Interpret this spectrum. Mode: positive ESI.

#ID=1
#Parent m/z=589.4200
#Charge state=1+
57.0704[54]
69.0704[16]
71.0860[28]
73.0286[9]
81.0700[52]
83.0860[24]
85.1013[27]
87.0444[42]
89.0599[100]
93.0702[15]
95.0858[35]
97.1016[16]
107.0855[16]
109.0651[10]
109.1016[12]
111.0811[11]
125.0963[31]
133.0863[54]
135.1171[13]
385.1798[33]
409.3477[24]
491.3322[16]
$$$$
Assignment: By mass alone: 135.1171 C10H15+, 111.0811 C7H11O+, 109.1016 C8H13+, 107.0855 C8H11+, 97.1016 C7H13+, 95.0858 C7H11+, 93.0702 C7H9+, 89.0599 C4H9O2+, 87.0444 C4H7O2+, 85.1013 C6H13+, 83.0860 C6H11+, 81.0700 C6H9+, 73.0286 C3H5O2+, 71.0860 C5H11+, 69.0704 C5H9+, 57.0704 C4H9+. Possible markers: 89.0599 (polyethylene glycol unit). Tentative formulas, best first: C32H62O7P+, score 0.19. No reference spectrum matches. Retention 4.9 min.

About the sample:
Organism or sample type: Homo sapiens
Acquired on: Q Exactive
Time: day 5
Method: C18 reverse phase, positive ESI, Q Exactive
Material: oral cavity swab
Extract: ethanol-water (9:1)
Keywords: SEED, untargeted metabolomics, fecal
